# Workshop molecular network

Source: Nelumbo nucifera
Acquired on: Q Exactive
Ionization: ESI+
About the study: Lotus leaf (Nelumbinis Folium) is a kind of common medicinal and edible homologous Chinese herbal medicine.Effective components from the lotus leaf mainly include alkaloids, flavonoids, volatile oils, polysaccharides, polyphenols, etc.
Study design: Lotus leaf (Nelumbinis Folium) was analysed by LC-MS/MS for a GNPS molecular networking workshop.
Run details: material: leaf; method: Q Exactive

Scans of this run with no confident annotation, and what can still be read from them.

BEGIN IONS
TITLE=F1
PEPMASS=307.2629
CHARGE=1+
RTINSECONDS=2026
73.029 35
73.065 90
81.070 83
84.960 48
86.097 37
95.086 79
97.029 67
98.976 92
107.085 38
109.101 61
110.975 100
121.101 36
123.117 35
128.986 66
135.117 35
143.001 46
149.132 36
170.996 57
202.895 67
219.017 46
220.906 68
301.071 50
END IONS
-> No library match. Formula: undetermined. Low-mass fragments fit 149.132 C11H17+, 135.117 C10H15+, 123.117 C9H15+, 121.101 C9H13+, 109.101 C8H13+, 107.085 C8H11+, 97.029 C5H5O2+, 95.086 C7H11+, 86.097 C5H12N+, 81.070 C6H9+, 73.065 C4H9O+, 73.029 C3H5O2+.

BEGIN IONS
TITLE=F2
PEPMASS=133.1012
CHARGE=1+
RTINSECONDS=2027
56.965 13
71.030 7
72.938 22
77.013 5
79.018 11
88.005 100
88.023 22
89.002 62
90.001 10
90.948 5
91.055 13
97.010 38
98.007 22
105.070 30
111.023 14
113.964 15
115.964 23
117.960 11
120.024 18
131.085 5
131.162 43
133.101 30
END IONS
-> Tentative composition C10H13+. May be an in-source fragment. Much of the strong signal is not assigned to this ion.

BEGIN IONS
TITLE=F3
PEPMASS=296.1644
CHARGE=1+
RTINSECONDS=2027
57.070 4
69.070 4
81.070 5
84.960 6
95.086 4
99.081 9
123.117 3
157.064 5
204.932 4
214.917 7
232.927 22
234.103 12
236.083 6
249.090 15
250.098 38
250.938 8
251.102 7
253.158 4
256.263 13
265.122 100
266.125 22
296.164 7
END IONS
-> Ion formula C19H22NO2+; adduct and structure open.

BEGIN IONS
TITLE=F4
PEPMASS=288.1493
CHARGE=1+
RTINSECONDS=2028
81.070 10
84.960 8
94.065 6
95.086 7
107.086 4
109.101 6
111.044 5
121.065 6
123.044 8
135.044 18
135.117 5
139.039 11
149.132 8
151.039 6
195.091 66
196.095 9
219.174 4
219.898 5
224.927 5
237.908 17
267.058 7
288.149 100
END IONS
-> C19H18N3+; most likely C19H17N3 as [M+H]+. No structure assigned.

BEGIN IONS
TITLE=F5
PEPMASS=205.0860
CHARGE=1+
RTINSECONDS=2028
57.071 30 C4H9+
109.101 4
113.964 10
115.964 14
116.053 7
116.951 4
121.101 5 C9H13+ loss of C3O3
121.958 9
123.955 7
128.951 10
139.982 5
141.970 7
147.044 5 C9H7O2+ loss of C3H6O
147.117 6
149.023 100 C8H5O3+ loss of C4H8
150.027 8
156.957 4
159.116 4
175.038 4 C10H7O3+ loss of C2H6
180.957 6
203.143 5
203.179 5
END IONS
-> Tentative composition C12H13O3+.
Possible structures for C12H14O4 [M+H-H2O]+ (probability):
Diethyl phthalate, CCOC(=O)c1ccccc1C(=O)OCC, p=10%
Monobutyl phthalate, CCCCOC(=O)c1ccccc1C(=O)O, p=5%
something else, p=85%

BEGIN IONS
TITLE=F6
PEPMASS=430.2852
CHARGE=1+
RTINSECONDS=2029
105.070 5 C8H9+
212.118 70 C13H14N3+
213.121 9
219.174 100 C15H23O+
220.177 18
430.283 6 C28H36N3O+ (precursor)
END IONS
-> Tentative composition C28H36N3O+.
Possible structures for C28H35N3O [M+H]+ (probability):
CC(C)(C)c1cc(CNC(=Nc2ccccc2)Nc2ccccc2)cc(C(C)(C)C)c1O (in silico), p=13%
something else, p=87%

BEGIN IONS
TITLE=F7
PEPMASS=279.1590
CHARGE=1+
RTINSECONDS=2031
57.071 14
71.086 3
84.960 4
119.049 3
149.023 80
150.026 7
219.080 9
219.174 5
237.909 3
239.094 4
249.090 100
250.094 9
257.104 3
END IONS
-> C16H23O4+; most likely C16H22O4 as [M+H]+. No structure assigned. Much of the strong signal is not assigned to this ion.

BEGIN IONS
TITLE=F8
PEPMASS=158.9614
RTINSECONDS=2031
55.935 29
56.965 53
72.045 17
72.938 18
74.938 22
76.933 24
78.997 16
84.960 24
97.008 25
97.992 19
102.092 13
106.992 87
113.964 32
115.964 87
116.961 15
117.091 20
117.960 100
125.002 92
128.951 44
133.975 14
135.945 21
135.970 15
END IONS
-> Reads as inorganic or metal-containing ion.

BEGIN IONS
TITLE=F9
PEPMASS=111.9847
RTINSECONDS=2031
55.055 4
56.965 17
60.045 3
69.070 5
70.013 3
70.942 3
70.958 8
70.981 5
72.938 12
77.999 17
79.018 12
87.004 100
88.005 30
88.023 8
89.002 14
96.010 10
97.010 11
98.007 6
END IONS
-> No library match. Formula: undetermined.

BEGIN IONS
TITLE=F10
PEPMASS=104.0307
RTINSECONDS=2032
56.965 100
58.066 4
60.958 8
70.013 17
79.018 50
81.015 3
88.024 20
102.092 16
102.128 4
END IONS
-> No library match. Formula: undetermined.

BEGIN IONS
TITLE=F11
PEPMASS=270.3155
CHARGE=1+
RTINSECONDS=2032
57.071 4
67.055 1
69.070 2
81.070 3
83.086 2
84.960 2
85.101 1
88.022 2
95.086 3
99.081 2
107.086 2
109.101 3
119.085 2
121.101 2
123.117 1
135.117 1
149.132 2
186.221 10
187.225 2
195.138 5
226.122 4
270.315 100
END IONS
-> Tentative composition C18H40N+.

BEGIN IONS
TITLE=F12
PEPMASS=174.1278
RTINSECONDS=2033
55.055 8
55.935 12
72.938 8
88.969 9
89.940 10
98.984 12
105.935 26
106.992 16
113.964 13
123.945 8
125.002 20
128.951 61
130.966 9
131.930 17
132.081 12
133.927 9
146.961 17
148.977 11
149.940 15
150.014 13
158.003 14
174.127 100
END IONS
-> Tentative composition C12H16N+. This spectrum alone may not be enough to confirm it. Much of the strong signal is not assigned to this ion.

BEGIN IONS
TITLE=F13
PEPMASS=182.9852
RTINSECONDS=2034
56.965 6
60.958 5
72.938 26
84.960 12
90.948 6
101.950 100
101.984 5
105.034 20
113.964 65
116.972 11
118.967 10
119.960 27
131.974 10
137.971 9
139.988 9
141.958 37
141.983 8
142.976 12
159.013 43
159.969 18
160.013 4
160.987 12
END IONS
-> Reads as inorganic or metal-containing ion.

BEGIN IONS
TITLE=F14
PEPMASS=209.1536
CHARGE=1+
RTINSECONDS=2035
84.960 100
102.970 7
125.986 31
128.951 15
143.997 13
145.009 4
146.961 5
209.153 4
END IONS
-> Tentative composition C13H21O2+. This spectrum alone may not be enough to confirm it. Much of the strong signal is not assigned to this ion.

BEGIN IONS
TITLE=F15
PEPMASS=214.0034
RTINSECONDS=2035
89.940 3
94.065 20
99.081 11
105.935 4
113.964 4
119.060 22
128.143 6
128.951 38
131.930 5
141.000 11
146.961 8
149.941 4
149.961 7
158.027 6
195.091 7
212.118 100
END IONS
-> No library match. Formula: undetermined.

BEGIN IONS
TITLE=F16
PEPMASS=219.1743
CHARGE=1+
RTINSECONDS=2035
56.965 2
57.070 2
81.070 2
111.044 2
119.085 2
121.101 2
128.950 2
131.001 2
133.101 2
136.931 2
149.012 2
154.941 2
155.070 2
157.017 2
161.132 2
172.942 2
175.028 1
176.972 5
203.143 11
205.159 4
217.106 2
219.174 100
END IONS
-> Ion formula C15H23O+; adduct and structure open.

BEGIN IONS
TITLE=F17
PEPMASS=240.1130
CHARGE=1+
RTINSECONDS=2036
69.071 23 C5H9+
81.070 22 C6H9+
83.086 20
89.060 37
94.065 82 C6H8N+
95.086 26
104.049 19 C7H6N+
119.060 100 C7H7N2+
122.060 48 C7H8NO+
128.951 22
130.966 30
138.049 18
142.122 20
147.055 23 C8H7N2O+ loss of C6H7N
148.977 37
158.948 38
176.959 62
195.091 97 C13H11N2+ loss of CH3NO
196.095 20
200.201 49
223.086 37 C14H11N2O+ loss of NH3
240.113 60 C14H14N3O+ (precursor)
END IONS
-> C14H14N3O+; most likely C14H13N3O as [M+H]+. No structure assigned.

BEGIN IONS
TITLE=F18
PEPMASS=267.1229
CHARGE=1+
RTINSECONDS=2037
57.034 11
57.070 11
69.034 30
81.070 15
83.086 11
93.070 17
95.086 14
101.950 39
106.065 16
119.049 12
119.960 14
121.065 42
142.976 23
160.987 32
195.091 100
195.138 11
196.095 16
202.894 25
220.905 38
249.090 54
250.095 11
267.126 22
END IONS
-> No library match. Formula: undetermined. Precursor loses C6H10O4 to 121.065. Low-mass fragments fit 121.065 C8H9O+, 119.049 C8H7O+, 106.065 C7H8N+, 95.086 C7H11+, 93.070 C7H9+, 83.086 C6H11+, 81.070 C6H9+, 69.034 C4H5O+, 57.070 C4H9+.

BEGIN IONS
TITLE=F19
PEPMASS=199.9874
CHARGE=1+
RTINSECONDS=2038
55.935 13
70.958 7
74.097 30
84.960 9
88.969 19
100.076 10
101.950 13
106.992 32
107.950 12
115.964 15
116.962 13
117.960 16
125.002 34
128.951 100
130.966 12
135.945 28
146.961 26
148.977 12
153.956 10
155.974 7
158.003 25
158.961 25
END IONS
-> Reads as inorganic or metal-containing ion.

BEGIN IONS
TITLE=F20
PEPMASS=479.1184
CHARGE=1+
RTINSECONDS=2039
59.050 3
69.034 44 C4H5O+
85.029 22 C4H5O2+
87.045 9 C4H7O2+
97.029 6 C5H5O2+
101.059 3
127.039 5 C6H7O3+
155.070 12 C8H11O3+
173.080 5 C8H13O4+
177.055 4
303.049 31 C15H11O7+
304.053 5
315.086 22 C17H15O6+
316.089 9
317.065 100
317.099 6
318.069 16
END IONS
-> Ion formula C22H23O12+; adduct and structure open. Likely class: Flavonoids.

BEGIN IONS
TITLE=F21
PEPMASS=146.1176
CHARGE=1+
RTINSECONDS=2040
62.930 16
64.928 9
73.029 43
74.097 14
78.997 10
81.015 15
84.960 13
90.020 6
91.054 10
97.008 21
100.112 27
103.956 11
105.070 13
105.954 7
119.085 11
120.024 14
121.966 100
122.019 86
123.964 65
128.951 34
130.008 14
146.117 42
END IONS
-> Tentative composition C7H16NO2+. Much of the strong signal is not assigned to this ion.

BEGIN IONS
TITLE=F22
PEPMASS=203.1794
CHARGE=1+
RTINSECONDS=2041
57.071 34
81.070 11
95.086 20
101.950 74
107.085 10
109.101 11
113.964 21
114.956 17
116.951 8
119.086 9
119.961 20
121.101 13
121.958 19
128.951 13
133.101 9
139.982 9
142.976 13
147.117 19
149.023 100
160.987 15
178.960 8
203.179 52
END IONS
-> Tentative composition C15H23+. Much of the strong signal is not assigned to this ion.
